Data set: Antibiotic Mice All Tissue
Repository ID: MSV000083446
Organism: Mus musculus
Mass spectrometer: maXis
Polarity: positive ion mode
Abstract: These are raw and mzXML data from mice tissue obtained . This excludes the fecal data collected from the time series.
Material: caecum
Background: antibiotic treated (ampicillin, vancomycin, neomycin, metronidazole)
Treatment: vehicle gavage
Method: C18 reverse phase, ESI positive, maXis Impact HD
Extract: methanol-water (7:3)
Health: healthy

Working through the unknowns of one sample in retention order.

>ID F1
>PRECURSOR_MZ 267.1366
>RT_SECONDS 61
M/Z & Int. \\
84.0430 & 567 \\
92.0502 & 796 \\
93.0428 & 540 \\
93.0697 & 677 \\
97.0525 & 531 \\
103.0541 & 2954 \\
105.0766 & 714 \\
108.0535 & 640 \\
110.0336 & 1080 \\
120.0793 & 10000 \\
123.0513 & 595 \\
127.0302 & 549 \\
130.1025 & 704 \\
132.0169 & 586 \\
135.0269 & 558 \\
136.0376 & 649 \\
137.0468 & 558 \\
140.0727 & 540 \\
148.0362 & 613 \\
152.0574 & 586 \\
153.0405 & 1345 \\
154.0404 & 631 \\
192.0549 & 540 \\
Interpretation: By mass alone: 103.0541 C8H7+, 93.0697 C7H9+.

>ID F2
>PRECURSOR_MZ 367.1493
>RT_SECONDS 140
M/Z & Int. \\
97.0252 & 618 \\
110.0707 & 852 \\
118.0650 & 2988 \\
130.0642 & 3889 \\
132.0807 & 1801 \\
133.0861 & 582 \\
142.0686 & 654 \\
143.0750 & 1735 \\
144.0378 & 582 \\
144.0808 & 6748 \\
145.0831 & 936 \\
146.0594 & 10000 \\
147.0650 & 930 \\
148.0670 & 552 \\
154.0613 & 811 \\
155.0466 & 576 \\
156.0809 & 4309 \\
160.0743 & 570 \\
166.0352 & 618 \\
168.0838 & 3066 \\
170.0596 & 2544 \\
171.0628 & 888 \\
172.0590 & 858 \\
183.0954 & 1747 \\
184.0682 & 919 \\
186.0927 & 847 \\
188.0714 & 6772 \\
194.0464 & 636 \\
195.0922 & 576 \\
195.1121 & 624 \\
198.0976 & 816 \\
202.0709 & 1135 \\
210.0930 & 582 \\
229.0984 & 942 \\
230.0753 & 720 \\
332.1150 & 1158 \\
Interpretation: Assigned ions: 146.0594 C9H8NO+, 144.0808 C10H10N+. [M+H]+ of C17H22N2O7; probably 1-beta-D-Glucopyranosyl-L-tryptophan, NC(Cc1cn(C2OC(CO)C(O)C(O)C2O)c2ccccc12)C(=O)O or a near isomer. Class: Nucleoside and nucleotide analogues. Estimated probability 0.83.
Structure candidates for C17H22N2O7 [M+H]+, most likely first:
0.33 1-beta-D-Glucopyranosyl-L-tryptophan, NC(Cc1cn(C2OC(CO)C(O)C(O)C2O)c2ccccc12)C(=O)O
0.25 Tryptophan 2-C-mannoside, NC(Cc1c(C2OC(CO)C(O)C(O)C2O)[nH]c2ccccc12)C(=O)O
0.05 NC(Cc1c[nH]c2ccccc12)C(=O)OC1C(O)OC(CO)C(O)C1O
0.03 O=C(O)C(Cc1c[nH]c2ccccc12)NC1OC(CO)C(O)C(O)C1O
0.34 none of these

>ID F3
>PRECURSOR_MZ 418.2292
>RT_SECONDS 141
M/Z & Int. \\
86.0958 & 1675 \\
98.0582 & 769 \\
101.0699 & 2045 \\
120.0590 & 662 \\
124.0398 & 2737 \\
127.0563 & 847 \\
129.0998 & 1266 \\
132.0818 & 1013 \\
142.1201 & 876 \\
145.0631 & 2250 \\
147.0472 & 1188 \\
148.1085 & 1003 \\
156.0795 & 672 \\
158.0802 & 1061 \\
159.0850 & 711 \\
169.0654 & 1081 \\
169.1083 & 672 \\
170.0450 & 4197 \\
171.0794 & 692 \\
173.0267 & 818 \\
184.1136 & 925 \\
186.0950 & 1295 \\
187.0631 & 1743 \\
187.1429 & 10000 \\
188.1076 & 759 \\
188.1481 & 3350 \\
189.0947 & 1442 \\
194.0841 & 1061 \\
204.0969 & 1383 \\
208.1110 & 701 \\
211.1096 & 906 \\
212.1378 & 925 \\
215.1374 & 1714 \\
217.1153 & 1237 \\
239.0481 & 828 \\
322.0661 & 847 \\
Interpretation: Likely formula C17H31N5O7 ([M+H]+, ion C17H32N5O7+). This scan alone may not settle the call. Estimated probability 0.88.

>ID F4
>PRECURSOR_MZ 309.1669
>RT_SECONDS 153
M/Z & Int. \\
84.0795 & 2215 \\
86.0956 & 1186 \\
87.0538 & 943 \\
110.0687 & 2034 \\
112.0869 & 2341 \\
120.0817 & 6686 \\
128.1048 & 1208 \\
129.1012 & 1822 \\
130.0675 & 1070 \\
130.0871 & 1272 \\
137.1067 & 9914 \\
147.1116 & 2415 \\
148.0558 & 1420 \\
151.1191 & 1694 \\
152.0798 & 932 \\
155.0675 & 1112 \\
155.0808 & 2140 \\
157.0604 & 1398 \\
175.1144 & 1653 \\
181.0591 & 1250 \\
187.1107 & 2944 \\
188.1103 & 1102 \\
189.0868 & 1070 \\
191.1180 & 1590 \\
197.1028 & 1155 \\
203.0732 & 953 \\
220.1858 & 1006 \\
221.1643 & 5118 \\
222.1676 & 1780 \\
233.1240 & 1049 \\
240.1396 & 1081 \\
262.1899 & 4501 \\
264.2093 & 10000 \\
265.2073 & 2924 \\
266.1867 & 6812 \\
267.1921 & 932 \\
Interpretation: By mass alone: 137.1067 C8H13N2+, 112.0869 C5H10N3+, 86.0956 C5H12N+.

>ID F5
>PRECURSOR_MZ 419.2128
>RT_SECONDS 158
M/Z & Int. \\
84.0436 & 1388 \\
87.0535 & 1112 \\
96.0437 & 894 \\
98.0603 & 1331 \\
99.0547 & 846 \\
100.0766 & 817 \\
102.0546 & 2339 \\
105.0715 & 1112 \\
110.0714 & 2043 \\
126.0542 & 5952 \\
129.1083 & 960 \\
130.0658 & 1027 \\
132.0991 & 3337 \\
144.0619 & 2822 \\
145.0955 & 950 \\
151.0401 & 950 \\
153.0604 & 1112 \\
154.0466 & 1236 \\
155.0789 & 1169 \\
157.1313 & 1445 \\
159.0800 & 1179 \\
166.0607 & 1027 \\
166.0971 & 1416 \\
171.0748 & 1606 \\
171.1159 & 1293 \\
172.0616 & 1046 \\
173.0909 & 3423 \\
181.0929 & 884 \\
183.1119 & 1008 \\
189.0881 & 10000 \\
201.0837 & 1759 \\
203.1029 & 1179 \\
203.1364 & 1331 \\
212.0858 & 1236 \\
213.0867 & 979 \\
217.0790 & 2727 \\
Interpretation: The ion is C17H31N4O8+. This scan alone may not settle the call.

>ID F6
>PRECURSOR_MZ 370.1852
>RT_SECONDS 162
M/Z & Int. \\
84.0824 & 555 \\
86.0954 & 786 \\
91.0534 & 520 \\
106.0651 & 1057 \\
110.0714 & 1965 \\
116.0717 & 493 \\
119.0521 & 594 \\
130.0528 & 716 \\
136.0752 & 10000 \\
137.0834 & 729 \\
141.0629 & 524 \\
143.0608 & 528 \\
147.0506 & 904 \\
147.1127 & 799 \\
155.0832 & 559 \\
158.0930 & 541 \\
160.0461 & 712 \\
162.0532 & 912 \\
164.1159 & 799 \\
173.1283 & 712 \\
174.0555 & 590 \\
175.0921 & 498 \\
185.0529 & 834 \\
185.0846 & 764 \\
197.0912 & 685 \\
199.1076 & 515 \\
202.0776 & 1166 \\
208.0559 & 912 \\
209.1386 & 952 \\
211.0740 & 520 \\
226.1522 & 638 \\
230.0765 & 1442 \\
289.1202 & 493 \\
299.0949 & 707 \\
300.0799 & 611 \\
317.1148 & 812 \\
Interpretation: By mass alone: 173.1283 C8H17N2O2+, 147.1127 C6H15N2O2+, 106.0651 C7H8N+.

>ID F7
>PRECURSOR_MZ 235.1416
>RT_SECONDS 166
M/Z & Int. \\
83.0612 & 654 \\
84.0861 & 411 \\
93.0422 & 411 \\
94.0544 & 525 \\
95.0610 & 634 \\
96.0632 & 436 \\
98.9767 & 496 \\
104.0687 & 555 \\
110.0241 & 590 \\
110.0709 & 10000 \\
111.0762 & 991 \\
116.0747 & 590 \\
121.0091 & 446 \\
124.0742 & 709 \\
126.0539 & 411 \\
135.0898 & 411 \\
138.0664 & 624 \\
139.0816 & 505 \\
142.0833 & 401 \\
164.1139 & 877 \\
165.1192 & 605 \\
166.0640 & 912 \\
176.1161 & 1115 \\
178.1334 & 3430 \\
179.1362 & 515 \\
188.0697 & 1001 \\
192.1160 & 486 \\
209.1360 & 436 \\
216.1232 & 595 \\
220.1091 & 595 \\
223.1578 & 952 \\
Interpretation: Unknown.

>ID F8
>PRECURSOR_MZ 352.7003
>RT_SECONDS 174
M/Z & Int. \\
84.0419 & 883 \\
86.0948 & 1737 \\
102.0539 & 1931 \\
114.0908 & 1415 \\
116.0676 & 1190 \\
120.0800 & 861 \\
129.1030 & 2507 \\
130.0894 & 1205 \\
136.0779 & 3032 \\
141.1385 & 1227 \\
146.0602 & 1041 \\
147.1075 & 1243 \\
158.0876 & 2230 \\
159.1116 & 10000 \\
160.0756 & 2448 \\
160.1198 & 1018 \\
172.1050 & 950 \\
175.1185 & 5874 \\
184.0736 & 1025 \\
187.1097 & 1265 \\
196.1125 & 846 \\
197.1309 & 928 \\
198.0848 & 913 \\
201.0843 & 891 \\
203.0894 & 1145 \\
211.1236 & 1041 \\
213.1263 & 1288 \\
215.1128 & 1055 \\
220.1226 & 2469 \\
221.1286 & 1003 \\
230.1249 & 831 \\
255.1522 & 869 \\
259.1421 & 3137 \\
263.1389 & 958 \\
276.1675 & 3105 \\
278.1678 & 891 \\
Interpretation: By mass alone: 141.1385 C8H17N2+.

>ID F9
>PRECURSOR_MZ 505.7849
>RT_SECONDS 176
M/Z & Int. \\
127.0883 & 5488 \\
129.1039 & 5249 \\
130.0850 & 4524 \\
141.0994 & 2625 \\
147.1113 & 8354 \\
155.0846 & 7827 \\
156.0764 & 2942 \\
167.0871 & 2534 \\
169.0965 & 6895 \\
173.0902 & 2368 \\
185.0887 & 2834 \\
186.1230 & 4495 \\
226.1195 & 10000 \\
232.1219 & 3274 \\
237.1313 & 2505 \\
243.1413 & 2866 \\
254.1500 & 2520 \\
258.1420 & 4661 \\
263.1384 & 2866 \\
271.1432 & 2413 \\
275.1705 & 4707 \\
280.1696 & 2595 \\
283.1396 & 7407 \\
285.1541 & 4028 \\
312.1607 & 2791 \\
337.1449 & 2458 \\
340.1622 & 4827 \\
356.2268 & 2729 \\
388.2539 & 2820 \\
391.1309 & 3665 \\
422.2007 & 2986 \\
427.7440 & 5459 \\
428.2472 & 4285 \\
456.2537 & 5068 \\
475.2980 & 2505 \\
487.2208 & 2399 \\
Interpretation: By mass alone: 156.0764 C6H10N3O2+, 155.0846 C12H11+.

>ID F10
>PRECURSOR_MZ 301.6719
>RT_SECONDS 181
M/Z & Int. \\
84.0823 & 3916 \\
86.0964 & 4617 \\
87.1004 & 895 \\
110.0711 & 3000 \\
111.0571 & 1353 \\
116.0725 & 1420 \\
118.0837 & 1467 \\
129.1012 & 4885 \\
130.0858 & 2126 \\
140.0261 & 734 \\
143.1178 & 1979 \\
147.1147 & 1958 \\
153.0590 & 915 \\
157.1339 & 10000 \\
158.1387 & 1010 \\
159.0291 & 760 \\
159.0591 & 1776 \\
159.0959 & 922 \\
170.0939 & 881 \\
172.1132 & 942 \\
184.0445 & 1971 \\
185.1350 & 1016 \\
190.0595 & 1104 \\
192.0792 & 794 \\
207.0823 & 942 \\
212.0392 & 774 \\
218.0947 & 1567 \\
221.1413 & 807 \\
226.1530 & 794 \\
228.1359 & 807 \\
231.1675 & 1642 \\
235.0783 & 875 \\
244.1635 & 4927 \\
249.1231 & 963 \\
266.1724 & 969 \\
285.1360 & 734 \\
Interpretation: By mass alone: 86.0964 C5H12N+.

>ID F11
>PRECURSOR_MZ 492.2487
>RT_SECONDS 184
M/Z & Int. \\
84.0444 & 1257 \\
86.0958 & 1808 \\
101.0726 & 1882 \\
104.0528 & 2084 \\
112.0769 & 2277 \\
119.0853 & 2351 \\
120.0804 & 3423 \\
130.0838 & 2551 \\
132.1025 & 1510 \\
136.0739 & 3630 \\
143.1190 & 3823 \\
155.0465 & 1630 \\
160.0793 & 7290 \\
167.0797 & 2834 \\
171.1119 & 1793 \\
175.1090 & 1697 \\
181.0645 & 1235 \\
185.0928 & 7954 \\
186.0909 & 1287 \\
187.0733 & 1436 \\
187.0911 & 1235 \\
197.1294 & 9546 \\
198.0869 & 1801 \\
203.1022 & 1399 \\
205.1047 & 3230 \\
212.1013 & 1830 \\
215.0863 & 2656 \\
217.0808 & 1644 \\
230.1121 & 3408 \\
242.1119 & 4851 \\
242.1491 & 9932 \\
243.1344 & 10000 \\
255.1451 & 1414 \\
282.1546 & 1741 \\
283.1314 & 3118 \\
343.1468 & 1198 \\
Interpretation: By mass alone: 132.1025 C6H14NO2+, 119.0853 C9H11+, 86.0958 C5H12N+.

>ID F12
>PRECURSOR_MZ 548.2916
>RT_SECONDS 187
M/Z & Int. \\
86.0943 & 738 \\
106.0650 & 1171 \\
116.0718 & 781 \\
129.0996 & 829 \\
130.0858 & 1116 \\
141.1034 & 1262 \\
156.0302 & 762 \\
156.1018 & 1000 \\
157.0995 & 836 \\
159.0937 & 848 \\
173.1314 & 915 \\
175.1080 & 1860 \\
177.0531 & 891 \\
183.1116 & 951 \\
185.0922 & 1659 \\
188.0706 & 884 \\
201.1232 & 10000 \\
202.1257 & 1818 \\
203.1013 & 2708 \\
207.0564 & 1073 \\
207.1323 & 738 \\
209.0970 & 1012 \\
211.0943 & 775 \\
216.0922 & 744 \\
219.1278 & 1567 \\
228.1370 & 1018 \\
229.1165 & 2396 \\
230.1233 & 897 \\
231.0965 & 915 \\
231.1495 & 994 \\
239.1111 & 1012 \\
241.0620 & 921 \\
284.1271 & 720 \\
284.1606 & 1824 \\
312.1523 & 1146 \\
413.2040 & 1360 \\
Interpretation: By mass alone: 173.1314 C13H17+, 156.1018 C8H14NO2+, 106.0650 C7H8N+.

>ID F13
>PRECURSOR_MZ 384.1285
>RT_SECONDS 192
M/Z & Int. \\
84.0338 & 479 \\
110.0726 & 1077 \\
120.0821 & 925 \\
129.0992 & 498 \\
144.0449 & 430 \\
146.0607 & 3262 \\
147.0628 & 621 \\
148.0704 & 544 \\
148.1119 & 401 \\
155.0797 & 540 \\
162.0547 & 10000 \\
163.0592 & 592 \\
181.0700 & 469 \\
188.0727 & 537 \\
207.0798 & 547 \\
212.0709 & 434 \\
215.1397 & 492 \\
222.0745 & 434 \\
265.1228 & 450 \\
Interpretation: Fragment formulas: 207.0798 C15H11O+, 162.0547 C9H8NO2+, 146.0607 C9H8NO+. Ion formula probably C17H22NO9+. Estimated probability 0.54.

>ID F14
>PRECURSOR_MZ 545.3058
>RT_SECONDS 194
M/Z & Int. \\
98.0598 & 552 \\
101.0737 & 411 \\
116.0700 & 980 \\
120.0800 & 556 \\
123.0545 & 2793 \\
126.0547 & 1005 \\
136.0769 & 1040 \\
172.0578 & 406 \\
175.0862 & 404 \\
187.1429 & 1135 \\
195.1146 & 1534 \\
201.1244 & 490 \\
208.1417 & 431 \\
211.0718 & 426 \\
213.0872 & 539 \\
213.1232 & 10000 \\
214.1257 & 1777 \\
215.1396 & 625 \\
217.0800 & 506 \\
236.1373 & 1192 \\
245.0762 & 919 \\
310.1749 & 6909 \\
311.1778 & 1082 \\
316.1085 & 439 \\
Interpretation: Main product ions: 310.1749 C15H24N3O4+, 213.1232 C10H17N2O3+. Likely formula C27H40N6O6 ([M+H]+, ion C27H41N6O6+). Estimated probability 0.75.

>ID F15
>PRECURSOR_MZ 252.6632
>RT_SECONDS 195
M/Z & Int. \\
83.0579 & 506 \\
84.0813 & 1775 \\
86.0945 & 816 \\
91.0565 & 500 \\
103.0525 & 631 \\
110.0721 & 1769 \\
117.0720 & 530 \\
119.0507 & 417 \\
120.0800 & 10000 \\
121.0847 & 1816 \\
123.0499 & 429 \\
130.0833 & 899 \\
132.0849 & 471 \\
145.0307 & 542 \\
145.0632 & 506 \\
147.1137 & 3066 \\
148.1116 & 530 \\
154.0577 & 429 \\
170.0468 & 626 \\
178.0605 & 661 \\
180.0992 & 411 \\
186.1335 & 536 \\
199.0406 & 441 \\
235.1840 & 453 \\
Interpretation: Not annotated.

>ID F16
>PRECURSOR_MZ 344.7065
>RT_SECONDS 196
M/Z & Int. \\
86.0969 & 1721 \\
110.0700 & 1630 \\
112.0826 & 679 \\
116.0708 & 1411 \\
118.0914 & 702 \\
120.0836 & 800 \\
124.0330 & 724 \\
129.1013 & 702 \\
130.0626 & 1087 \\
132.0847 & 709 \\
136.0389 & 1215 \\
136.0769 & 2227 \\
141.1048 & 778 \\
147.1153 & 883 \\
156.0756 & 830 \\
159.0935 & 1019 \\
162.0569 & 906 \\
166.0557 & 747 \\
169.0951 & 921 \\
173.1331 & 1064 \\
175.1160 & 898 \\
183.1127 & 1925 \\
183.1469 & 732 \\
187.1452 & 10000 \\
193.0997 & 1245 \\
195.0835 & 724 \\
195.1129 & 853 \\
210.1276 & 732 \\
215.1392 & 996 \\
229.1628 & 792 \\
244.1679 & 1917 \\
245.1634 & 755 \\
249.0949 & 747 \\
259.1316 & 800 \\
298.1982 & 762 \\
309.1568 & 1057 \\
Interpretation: By mass alone: 116.0708 C5H10NO2+, 86.0969 C5H12N+.
